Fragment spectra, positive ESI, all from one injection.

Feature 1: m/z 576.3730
Top: 463.2885 [C22H40N4NaO5+] 576.3727 [C28H51N5NaO6+ precursor]
Mid: 70.0652 [C4H8N+] 229.1549 [C11H21N2O3+] 366.2363 [C17H33N3NaO4+]
Low: 86.0964 [C5H12N+] 120.0809 [C8H10N+] 464.2887
Annotation: Ion formula probably C28H51N5NaO6+. It comes off at 4.0 min.

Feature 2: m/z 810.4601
Top: 229.1545 [C11H21N2O3+]
High: 70.0652 [C4H8N+]
Mid: 86.0964 [C5H12N+] 116.0706 [C5H10NO2+] 183.1491 [C10H19N2O+] 211.1439 [C11H19N2O2+] 259.0923 [C10H15N2O6+]
Low: 225.1231 230.1578 231.0975 [C9H15N2O5+] 241.0816 [C10H13N2O5+] 327.1541 [C15H23N2O6+] 340.1866 354.1654 [C16H24N3O6+] 356.1444 368.1813 [C17H26N3O6+] 372.1757 469.2285
Annotation: Ion formula probably C38H64N7O12+. It comes off at 4.0 min.

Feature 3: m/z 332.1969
Top: 159.0917 [C10H11N2+]
High: 144.0807 [C10H10N+]
Mid: 88.0394 [C3H6NO2+] 132.0807 [C9H10N+] 144.1016 [C7H14NO2+] 170.0599 [C11H8NO+] 315.1700 [C18H23N2O3+ (NH3 lost)]
Low: 86.0964 [C5H12N+] 130.0652 146.1176 255.1485
Annotation: Likely COC(=O)C(CC(C)C)NC(=O)C(N)Cc1c[nH]c2ccccc12 or a close isomer (C18H25N3O3, [M+H]+). It comes off at 4.0 min.
Structure candidates for C18H25N3O3 [M+H]+, most likely first: COC(=O)C(CC(C)C)NC(=O)C(N)Cc1c[nH]c2ccccc12 (74%); other (26%)

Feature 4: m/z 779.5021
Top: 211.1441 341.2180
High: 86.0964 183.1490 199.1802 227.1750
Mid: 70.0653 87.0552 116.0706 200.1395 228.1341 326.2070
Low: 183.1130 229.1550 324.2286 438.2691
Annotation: Small ions: 116.0706 C5H10NO2+, 87.0552 C3H7N2O+, 86.0964 C5H12N+, 70.0653 C4H8N+. Commonly read as 86.0964 (leucine or isoleucine immonium), 70.0653 (proline immonium), though other structures fit. It comes off at 4.1 min.

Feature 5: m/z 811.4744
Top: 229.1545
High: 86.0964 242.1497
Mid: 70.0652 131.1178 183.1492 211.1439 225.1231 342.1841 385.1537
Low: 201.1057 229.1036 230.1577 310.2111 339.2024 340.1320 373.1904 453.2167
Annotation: Small ions: 131.1178 C6H15N2O+, 86.0964 C5H12N+, 70.0652 C4H8N+. Commonly read as 86.0964 (leucine or isoleucine immonium), 70.0652 (proline immonium), though other structures fit. It comes off at 4.1 min.

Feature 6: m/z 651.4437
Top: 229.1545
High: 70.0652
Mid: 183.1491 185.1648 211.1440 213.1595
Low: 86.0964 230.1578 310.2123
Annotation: Small ions: 86.0964 C5H12N+, 70.0652 C4H8N+. Commonly read as 70.0652 (proline immonium), though other structures fit. It comes off at 4.1 min.

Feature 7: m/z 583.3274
Top: 86.0964 [C5H12N+] 242.1497 [C11H20N3O3+]
High: 70.0652 [C4H8N+] 131.1178 [C6H15N2O+] 183.1493 [C10H19N2O+]
Mid: 211.1437 [C11H19N2O2+] 225.1232 [C11H17N2O3+] 342.1847
Low: 104.0528 [C4H10NS+] 116.0705 [C5H10NO2+] 129.0658 [C5H9N2O2+] 201.1055 [C9H17N2OS+] 229.1007 310.2125 [C16H28N3O3+] 324.2282 [C17H30N3O3+] 339.2011 340.1334 385.1543 [C16H25N4O5S+]
Annotation: Ion formula probably C27H47N6O6S+. It comes off at 4.1 min.

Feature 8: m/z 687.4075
Top: 70.0652 [C4H8N+] 245.1284 [C14H17N2O2+] 328.1652 [C18H22N3O3+] 346.1758 [C18H24N3O4+]
High: 217.1335 [C13H17N2O+] 229.1545 [C11H21N2O3+]
Mid: 249.1231 [C13H17N2O3+] 302.1497 [C16H20N3O3+] 413.2540
Low: 86.0964 [C5H12N+] 120.0807 [C8H10N+] 211.1438 [C11H19N2O2+] 246.1318 329.1686 347.1799 387.2386 431.2643 441.2497 [C24H33N4O4+]
Annotation: C35H55N6O8+; most likely C35H54N6O8 as [M+H]+. No structure assigned. It comes off at 4.1 min.
Structure candidates for C35H54N6O8 [M+H]+, most likely first: CCC(C)C(NC(=O)C1CCCN1C(=O)C(N)C(C)O)C(=O)NC(Cc1ccccc1)C(=O)N1CCCC1C(=O)NC(CC(C)C)C(=O)O (in silico) (10%); other (90%)

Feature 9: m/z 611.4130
Top: 229.1545 [C11H21N2O3+] 270.1809 [C13H24N3O3+]
High: 70.0652 [C4H8N+] 213.1595 [C11H21N2O2+]
Mid: 72.0808 [C4H10N+] 86.0965 [C5H12N+] 185.1648 [C10H21N2O+]
Low: 143.1180 230.1578 253.2273 271.1831 281.2220 355.2704 [C18H35N4O3+]
Annotation: Ion formula probably C30H55N6O7+. It comes off at 4.1 min.

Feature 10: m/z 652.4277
Top: 652.4277 [C33H58N5O8+ precursor]
Mid: 70.0653 [C4H8N+] 86.0963 [C5H12N+] 211.1439 [C11H19N2O2+] 229.1554 [C11H21N2O3+] 565.3942 [C30H53N4O6+ (C3H5NO2 lost)]
Low: 54.0412 56.0821 59.9072 60.0090 [CH2NO2+] 104.9231 324.2275 [C17H30N3O3+] 414.9361
Annotation: Ion formula probably C33H58N5O8+. It comes off at 4.2 min.

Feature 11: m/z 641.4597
Top: 86.0964 [C5H12N+] 284.1967 [C14H26N3O3+]
High: 185.1644 [C10H21N2O+] 213.1595 [C11H21N2O2+]
Mid: 199.1800 [C11H23N2O+]
Low: 70.0651 [C4H8N+] 72.0809 [C4H10N+] 157.1336 [C8H17N2O+] 185.1284 [C9H17N2O2+] 227.1754 [C12H23N2O2+] 245.1862 [C12H25N2O3+] 285.1988 298.2146 302.1519 369.2854 [C19H37N4O3+] 397.2793
Annotation: [M+H]+ of C32H60N6O7; a weak lead is CCC(C)C(N)C(=O)NC(C(=O)NC(C)C(=O)NC(C(=O)NC(CC(C)C)C(=O)NC(C(=O)O)C(C)CC)C(C)CC)C(C)C or something close to it. Likely class: Carboxylic acids and derivatives. It comes off at 4.2 min.

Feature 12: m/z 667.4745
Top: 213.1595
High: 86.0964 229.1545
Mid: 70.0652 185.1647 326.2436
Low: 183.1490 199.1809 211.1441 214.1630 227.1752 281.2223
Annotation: Small ions: 86.0964 C5H12N+, 70.0652 C4H8N+. Commonly read as 86.0964 (leucine or isoleucine immonium), 70.0652 (proline immonium), though other structures fit. It comes off at 4.3 min.

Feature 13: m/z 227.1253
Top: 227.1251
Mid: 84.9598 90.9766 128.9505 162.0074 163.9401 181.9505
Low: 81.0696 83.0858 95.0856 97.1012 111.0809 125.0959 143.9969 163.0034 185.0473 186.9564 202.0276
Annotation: Ion formula probably C10H20NaO4+. This spectrum alone may not be enough to confirm it. It comes off at 5.3 min.

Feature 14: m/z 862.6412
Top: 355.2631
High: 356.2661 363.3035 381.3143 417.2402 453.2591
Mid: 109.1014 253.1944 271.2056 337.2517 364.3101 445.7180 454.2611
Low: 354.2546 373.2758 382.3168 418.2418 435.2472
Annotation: Small ions: 109.1014 C8H13+. It comes off at 5.7 min.

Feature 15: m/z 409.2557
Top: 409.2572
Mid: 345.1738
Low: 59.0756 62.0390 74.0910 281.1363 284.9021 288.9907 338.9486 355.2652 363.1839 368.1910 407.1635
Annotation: Ion formula probably C21H38NaO6+. Another ion of the same compound would help confirm this. It comes off at 5.8 min.

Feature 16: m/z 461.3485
Top: 461.3480 [C26H45N4O3+ precursor]
High: 158.0925 [C6H12N3O2+] 175.1190 [C6H15N4O2+]
Mid: 70.0653 [C4H8N+] 112.0868 [C5H10N3+] 115.0866 [C5H11N2O+] 116.0707 [C5H10NO2+] 402.2991
Low: 67.0544 [C5H7+] 81.0698 [C6H9+] 91.0540 [C7H7+] 93.0698 [C7H9+] 107.0857 [C8H11+] 119.0852 [C9H11+] 121.1011 [C9H13+] 130.0977 [C5H12N3O+] 133.1009 [C10H13+] 444.3216 [C26H42N3O3+ (NH3 lost)]
Annotation: Likely the lipid FA 20:4 amide of arginine (C26H44N4O3, [M+H]+). It comes off at 6.1 min.

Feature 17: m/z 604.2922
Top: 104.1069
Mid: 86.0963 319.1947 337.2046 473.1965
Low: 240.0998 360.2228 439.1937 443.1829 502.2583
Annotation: Small ions: 104.1069 C5H14NO+, 86.0963 C5H12N+. Commonly read as 104.1069 (choline), 86.0963 (leucine or isoleucine immonium), though other structures fit. It comes off at 6.6 min.

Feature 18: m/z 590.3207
Top: 104.1069 [C5H14NO+]
High: 146.9817 [C2H5NaO4P+] 531.2479 [C27H41NaO7P+ (C3H9N lost)]
Mid: 86.0964 [C5H12N+]
Low: 385.2735 407.2555 487.2236 532.2516
Annotation: Tentatively the lipid LPC 22:6 (C30H50NO7P, [M+Na]+). It comes off at 6.7 min.

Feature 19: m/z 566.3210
Top: 104.1069 [C5H14NO+]
High: 146.9817 [C2H5NaO4P+] 507.2480 [C25H41NaO7P+ (C3H9N lost)]
Mid: 86.0964 [C5H12N+]
Low: 383.2559 508.2515
Annotation: Likely the lipid LPC 20:4 (C28H50NO7P, [M+Na]+). It comes off at 6.7 min.

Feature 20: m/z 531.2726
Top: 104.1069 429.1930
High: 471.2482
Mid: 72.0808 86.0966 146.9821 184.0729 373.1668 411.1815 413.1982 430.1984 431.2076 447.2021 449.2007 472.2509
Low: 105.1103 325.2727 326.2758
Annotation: Small ions: 104.1069 C5H14NO+, 86.0966 C5H12N+, 72.0808 C4H10N+. Commonly read as 104.1069 (choline), though other structures fit. It comes off at 6.8 min.

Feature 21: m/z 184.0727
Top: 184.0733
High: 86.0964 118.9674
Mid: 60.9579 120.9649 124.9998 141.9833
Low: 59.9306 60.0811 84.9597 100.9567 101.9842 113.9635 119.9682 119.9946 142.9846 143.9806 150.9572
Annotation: Ion formula C5H15NO4P+; adduct and structure open. May be an in-source fragment. It comes off at 6.8 min.

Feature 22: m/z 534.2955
Top: 86.0964 [C5H12N+] 162.9557 [C2H5KO4P+]
Mid: 104.1070 [C5H14NO+] 313.2729 [C19H37O3+]
Low: 71.0729 431.1888 432.1902 475.2203
Annotation: C24H50KNO7P+; most likely C24H50NO7P as [M+K]+. No structure assigned. Likely class: Glycerophospholipids. It comes off at 6.8 min.

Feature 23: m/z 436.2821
Top: 155.0103 [C3H8O5P+]
High: 282.2793 [C18H36NO+]
Mid: 239.2372 [C16H31O+]
Low: 71.0859 [C5H11+] 85.1012 [C6H13+] 109.1018 [C8H13+] 112.9830 168.0706 251.0983 312.8542 313.2737 [C19H37O3+] 350.7403 355.3817
Annotation: Tentatively the lipid LPE 16:0 (C21H44NO7P, [M+H-H2O]+). It comes off at 6.9 min.

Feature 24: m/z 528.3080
Top: 62.0603 [C2H8NO+] 387.2890 [C25H39O3+]
High: 67.0545 [C5H7+] 81.0699 [C6H9+] 93.0699 [C7H9+] 95.0854 [C7H11+] 104.1070 [C5H14NO+]
Mid: 79.0543 [C6H7+] 91.0542 [C7H7+] 98.9842 [H4O4P+] 105.0698 [C8H9+] 107.0855 [C8H11+] 119.0855 [C9H11+] 121.1013 [C9H13+] 131.0856 [C10H11+] 133.1010 [C10H13+] 145.1011 [C11H13+] 356.2943 [C24H38NO+]
Annotation: Ion formula probably C27H47NO7P+. It comes off at 7.0 min.

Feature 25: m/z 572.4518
Top: 215.1277 [C11H19O4+] 283.2630 [C18H35O2+]
Mid: 104.1070 [C5H14NO+]
Low: 125.0959 216.1314 284.2660 511.2186 572.4526 [C32H62NO7+ precursor]
Annotation: Ion formula probably C32H62NO7+. It comes off at 7.0 min.
Structure candidates for C32H62NO7 [M]+, most likely first: CCCCCCCCCCCCCCCC(=O)OCC[N+](C)(CCO)CCOC(=O)CCCCCCCC(=O)O (in silico) (14%); other (86%)

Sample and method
Species named by the depositors: Mammalia
Mass spectrometer: Q Exactive
Material: in vitro digested food
Extract: 50% methanol
Method: LC-MS/MS, Q Exactive, DDA
Title: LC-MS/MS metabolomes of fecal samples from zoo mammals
Tags: Feces
